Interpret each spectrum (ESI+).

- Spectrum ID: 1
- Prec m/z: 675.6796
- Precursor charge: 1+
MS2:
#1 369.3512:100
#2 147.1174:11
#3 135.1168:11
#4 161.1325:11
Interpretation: Ranked ion formulas (unconfirmed): C49H87+ (83% of fragment height); C44H87N2O2+ (83% of fragment height). The first would be C49H86 as [M+H]+. Under C49H87+: main product ions: 369.3512 C27H45+, 161.1325 C12H17+, 147.1174 C11H15+, 135.1168 C10H15+. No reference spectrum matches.

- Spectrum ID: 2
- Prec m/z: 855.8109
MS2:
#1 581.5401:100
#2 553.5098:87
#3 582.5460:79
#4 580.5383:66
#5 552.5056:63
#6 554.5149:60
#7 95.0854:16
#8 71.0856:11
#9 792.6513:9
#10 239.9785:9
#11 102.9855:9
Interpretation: Fragments with one fitting formula: 95.0854 C7H11+, 71.0856 C5H11+. No confident formula. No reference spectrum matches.

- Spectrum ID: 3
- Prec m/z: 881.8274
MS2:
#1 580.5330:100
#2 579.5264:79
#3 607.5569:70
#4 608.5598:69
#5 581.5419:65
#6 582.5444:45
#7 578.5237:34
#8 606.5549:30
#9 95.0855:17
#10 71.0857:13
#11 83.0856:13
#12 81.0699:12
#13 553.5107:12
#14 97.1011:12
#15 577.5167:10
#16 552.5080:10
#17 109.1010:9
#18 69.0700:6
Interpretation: Tentative composition C54H109N2O6+. Another ion of the same compound would help confirm this.

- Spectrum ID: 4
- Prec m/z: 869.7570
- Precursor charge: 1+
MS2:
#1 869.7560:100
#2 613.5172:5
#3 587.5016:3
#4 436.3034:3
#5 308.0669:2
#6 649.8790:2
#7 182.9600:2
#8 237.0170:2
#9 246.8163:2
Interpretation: Tentative composition C54H102NaO6+.

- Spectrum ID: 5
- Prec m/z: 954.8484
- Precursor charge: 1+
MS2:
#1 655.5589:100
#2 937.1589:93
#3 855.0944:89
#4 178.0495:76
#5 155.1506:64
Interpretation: The ion is C61H112NO6+. Much of the strong signal is not assigned to this ion.

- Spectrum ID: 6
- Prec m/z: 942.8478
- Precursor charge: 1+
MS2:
#1 643.5630:100 (C40H76NaO4+)
#2 722.5418:23
#3 465.1562:22
#4 197.8925:18
#5 178.7888:18
#6 224.9599:17
Interpretation: Tentative composition C58H113NNaO6+. Another ion of the same compound would help confirm this.

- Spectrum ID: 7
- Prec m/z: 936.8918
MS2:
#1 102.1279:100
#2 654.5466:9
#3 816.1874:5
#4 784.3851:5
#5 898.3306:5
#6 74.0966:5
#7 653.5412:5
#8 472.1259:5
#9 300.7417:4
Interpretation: Fragments with one fitting formula: 102.1279 C6H16N+, 74.0966 C4H12N+. No confident formula. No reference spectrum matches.

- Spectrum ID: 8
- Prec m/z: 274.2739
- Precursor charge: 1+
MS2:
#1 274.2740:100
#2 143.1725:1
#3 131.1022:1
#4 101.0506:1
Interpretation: Tentative composition C16H36NO2+.

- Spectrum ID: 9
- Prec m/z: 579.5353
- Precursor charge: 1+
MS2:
#1 579.5344:100 (C37H71O4+ (precursor))
#2 71.0856:14 (C5H11+)
#3 95.0855:14 (C7H11+)
#4 85.1012:12 (C6H13+)
#5 57.0702:11 (C4H9+)
#6 61.8943:6
#7 56.0237:6
Interpretation: Tentative composition C37H71O4+. Another ion of the same compound would help confirm this.

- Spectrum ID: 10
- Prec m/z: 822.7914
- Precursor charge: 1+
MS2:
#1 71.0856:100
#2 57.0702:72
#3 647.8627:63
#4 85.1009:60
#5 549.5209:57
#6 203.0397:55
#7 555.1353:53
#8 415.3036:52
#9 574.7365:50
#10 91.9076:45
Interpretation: Tentative composition C52H104NO5+.

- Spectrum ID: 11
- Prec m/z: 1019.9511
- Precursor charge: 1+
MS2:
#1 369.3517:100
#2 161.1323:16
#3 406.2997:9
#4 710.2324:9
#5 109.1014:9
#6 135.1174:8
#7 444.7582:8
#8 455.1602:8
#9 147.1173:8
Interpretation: Fragments with one fitting formula: 161.1323 C12H17+, 147.1173 C11H15+, 135.1174 C10H15+, 109.1014 C8H13+. No confident formula. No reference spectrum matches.

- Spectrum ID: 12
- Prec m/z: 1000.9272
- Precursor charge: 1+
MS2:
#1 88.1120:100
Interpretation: Tentative composition C64H122NO6+. Class: Glycerolipids.

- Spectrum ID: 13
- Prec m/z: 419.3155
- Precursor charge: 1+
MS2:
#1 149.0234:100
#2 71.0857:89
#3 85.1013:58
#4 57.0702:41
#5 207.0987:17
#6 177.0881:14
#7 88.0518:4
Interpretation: Ranked ion formulas (unconfirmed): C26H43O4+ (75% of fragment height). Under C26H43O4+: assigned ions: 149.0234 C8H5O3+, 85.1013 C6H13+, 71.0857 C5H11+, 57.0702 C4H9+. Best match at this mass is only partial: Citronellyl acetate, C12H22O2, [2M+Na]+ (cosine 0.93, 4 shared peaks).

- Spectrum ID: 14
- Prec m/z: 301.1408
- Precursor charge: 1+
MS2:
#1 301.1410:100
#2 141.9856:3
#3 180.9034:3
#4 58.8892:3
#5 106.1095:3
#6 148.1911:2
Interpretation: The ion is C16H22NaO4+. Another ion of the same compound would help confirm this.

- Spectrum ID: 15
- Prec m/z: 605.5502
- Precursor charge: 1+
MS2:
#1 605.5503:100 (C39H73O4+ (precursor))
#2 95.0855:21 (C7H11+)
#3 83.0857:15 (C6H11+)
#4 109.1012:14 (C8H13+)
#5 81.0700:9 (C6H9+)
#6 69.0700:9 (C5H9+)
#7 97.1012:8 (C7H13+)
#8 71.0857:7 (C5H11+)
#9 85.1012:6 (C6H13+)
#10 57.0703:6 (C4H9+)
#11 560.7862:5
#12 135.1175:4 (C10H15+)
#13 515.4949:4
#14 104.9431:4
#15 123.1175:4 (C9H15+)
#16 57.9468:3
Interpretation: Tentative composition C39H73O4+. Class: Glycerolipids.

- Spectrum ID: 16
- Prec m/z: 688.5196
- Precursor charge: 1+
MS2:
#1 89.0599:100 (C4H9O2+)
#2 133.0858:96 (C6H13O3+)
#3 177.1120:19 (C8H17O4+)
#4 503.3061:13 (C22H47O12+)
#5 445.7021:11
#6 165.1743:10
#7 222.2026:10
#8 181.0540:10
#9 262.8925:9
Interpretation: Likely formula C34H70O12 ([M+NH4]+, ion C34H74NO12+). Class: Organooxygen compounds.
Candidates for C34H70O12 [M+NH4]+, with the chance of each: CCCCCCCCCCCCOCCOCCOCCOCCOCCOCCOCCOCCOCCOCCOCCO (0.36) | CCCCCCCCCCC(C)OCCOCCOCCOCCOCCOCCOCCOCCOCCOCCOCCO (in silico) (0.04) | none of these (0.60)

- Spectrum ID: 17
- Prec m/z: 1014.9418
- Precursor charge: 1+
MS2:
#1 102.1278:100
#2 541.9459:9
#3 875.9510:8
#4 128.0540:7
#5 301.1086:7
#6 352.2354:7
#7 694.4704:6
#8 250.1707:6
#9 85.1009:6 (C6H13+)
Interpretation: Tentative composition C65H124NO6+.

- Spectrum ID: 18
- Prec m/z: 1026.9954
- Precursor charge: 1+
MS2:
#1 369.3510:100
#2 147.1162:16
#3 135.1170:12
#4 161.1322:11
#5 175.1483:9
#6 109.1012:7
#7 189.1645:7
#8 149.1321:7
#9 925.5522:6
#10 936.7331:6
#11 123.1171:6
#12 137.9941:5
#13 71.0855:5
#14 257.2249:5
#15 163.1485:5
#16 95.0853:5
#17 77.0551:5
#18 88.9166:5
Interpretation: Fragments with one fitting formula: 163.1485 C12H19+, 161.1322 C12H17+, 149.1321 C11H17+, 147.1162 C11H15+, 135.1170 C10H15+, 123.1171 C9H15+, 109.1012 C8H13+, 71.0855 C5H11+. No confident formula. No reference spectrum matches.

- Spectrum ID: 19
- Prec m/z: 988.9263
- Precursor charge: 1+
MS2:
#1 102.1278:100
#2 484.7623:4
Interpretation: Tentative composition C63H122NO6+. Class: Glycerolipids.

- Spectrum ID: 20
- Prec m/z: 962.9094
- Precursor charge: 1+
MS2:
#1 102.1279:100
#2 85.1013:7 (C6H13+)
Interpretation: Tentative composition C61H120NO6+. This scan alone may not settle the call.

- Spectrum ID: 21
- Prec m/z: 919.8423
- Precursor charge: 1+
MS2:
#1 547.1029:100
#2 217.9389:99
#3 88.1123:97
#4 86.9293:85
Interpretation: Tentative composition C57H111N2O6+. Another ion of the same compound would help confirm this. Much of the strong signal is not assigned to this ion.

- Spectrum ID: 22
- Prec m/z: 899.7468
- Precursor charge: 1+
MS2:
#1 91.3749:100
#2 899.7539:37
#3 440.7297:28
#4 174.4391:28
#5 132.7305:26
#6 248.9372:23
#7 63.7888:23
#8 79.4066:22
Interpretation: The ion is C55H104KO6+. Another ion of the same compound would help confirm this. Much of the strong signal is not assigned to this ion.

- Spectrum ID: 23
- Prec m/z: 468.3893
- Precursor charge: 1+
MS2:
#1 283.1749:100 (C12H27O7+)
#2 133.0859:76
#3 89.0599:59
#4 177.1123:31
#5 249.9575:6
#6 433.1605:5
#7 88.1123:5
#8 100.8693:5
#9 145.1360:5
#10 108.8691:5
#11 60.9631:4
Interpretation: Likely formula C24H50O7 ([M+NH4]+, ion C24H54NO7+). Class: Organooxygen compounds.
Candidates for C24H50O7 [M+NH4]+, with the chance of each: Hexaethylene glycol monododecyl ether, CCCCCCCCCCCCOCCOCCOCCOCCOCCOCCO (0.15) | CCCCCCCCCCC(C)OCCOCCOCCOCCOCCOCCO (in silico) (0.05) | CCCCCCCC(CCCC)OCCOCCOCCOCCOCCOCCO (0.04) | none of these (0.76)

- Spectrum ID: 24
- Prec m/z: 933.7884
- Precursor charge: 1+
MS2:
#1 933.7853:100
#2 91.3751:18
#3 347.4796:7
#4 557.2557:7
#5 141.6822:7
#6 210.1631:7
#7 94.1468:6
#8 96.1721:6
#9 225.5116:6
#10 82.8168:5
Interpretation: The ion is C59H106NaO6+. Another ion of the same compound would help confirm this.

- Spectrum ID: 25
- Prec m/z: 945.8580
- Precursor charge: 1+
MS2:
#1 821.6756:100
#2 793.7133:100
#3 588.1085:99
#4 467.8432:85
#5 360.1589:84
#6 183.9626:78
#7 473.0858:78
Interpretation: The ion is C59H113N2O6+. Another ion of the same compound would help confirm this. Much of the strong signal is not assigned to this ion.

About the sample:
Organism: Homo sapiens
Mass spectrometer: Thermo Q Exactive Orbitrap
Preparation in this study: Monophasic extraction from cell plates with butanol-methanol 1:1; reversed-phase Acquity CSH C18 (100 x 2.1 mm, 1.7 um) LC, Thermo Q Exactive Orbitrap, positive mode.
Sample metadata: strain: 22Rv1; material: prostate cancer cells; genotype: wild type control; extract: butanol-methanol 1:1; chromatography: Reversed phase; Acquity CSH C18 (100 x 2.1mm, 1.7um)
Study: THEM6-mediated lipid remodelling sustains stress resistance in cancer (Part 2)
